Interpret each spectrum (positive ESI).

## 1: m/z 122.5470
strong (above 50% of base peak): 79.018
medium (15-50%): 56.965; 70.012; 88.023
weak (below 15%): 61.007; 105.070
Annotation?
Unassigned. It comes off at 156 s.

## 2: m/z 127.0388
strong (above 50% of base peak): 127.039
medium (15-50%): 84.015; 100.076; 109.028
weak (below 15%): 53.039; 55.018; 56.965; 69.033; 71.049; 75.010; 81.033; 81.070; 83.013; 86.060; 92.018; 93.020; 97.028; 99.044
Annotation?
The ion is C6H7O3+. May be an in-source fragment. It comes off at 128 s.

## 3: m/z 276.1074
strong (above 50% of base peak): 138.055 [C7H8NO2+]
medium (15-50%): 126.055 [C6H8NO2+]; 144.065 [C6H10NO3+]
weak (below 15%): 84.044 [C4H6NO+]; 86.096; 96.044 [C5H6NO+]; 98.060 [C5H8NO+]; 109.028; 113.964; 127.039; 131.974; 168.065 [C8H10NO3+]; 173.128; 186.075 [C8H12NO4+ (C3H6O3 lost)]
What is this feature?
[M+H-H2O]+ of C11H19NO8, probably N-Acetylmuramic Acid, CC(=O)NC1C(O)OC(CO)C(O)C1OC(C)C(=O)O. Likely class: Organooxygen compounds. It comes off at 132 s.
Possible structures (probability): N-Acetylmuramic Acid, CC(=O)NC1C(O)OC(CO)C(O)C1OC(C)C(=O)O as [M+H-H2O]+, p=0.76; CC(O)=NC1C2OCC(O2)C(O)C1OC(C)C(=O)O as [M+H]+, p=0.13; not listed, p=0.11

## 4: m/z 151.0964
strong (above 50% of base peak): 89.060 [C4H9O2+ (C2H6O2 lost)]; 128.019
medium (15-50%): 100.024
weak (below 15%): 82.014; 86.993; 95.086; 105.003; 106.073; 110.008; 118.035; 119.018; 146.030; 151.097 [C6H15O4+ (precursor)]
What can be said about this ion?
[M+H]+ of C6H14O4, probably Triethylene glycol, OCCOCCOCCO. Likely class: Organooxygen compounds. It comes off at 96 s.
Possible structures for C6H14O4 [M+H]+ (probability): Triethylene glycol, OCCOCCOCCO, p=0.79; not listed, p=0.21

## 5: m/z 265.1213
strong (above 50% of base peak): 174.058 [C7H12NO2S+ (C3H9NO2 lost)]; 220.063 [C8H14NO4S+ (C2H7N lost)]
medium (15-50%): 98.060 [C5H8NO+]
weak (below 15%): 85.065 [C5H9O+]; 90.055 [C3H8NO2+]; 130.032 [C5H8NOS+]; 172.941; 172.953; 202.107 [C9H16NO4+ (CH5NS lost)]; 220.118
Best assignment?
Best ion formula, uncertain: C10H21N2O4S+. It comes off at 125 s.

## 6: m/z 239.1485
strong (above 50% of base peak): 89.060 [C4H9O2+]
medium (15-50%): 133.086 [C6H13O3+]
weak (below 15%): 143.001; 163.038; 164.042
What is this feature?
[M+H]+ of C10H22O6, probably pentaethylene glycol, OCCOCCOCCOCCOCCO. Likely class: Organooxygen compounds. It comes off at 184 s.
Possible structures for C10H22O6 [M+H]+ (probability): pentaethylene glycol, OCCOCCOCCOCCOCCO, p=0.87; not listed, p=0.13

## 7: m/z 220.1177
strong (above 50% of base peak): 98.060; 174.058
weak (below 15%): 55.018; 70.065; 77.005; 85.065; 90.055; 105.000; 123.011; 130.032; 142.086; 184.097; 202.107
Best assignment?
The ion is C9H18NO5+. Much of the strong signal is not assigned to this ion. It comes off at 124 s.

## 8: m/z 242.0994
strong (above 50% of base peak): 242.099 [C9H17NNaO5+ (precursor)]
medium (15-50%): 224.089 [C9H15NNaO4+ (H2O lost)]
weak (below 15%): 68.075; 69.070 [C5H9+]; 83.060; 84.080 [C5H10N+]; 86.096 [C5H12N+]; 110.071; 112.037 [C3H7NNaO2+]; 112.050; 129.103; 153.052 [C6H10NaO3+ (C3H7NO2 lost)]; 156.076; 158.931; 171.063 [C6H12NaO4+ (C3H5NO lost)]; 177.979; 204.208; 224.866
Best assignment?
[M+Na]+ of C9H17NO5, probably pantothenic acid, CC(C)(CO)C(O)C(=O)NCCC(=O)O. It comes off at 156 s.
Possible structures for C9H17NO5 [M+Na]+ (probability): pantothenic acid, CC(C)(CO)C(O)C(=O)NCCC(=O)O, p=0.80; not listed, p=0.20

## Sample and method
Source: Nicotiana benthamiana
Acquired on: Q Exactive
Genotype: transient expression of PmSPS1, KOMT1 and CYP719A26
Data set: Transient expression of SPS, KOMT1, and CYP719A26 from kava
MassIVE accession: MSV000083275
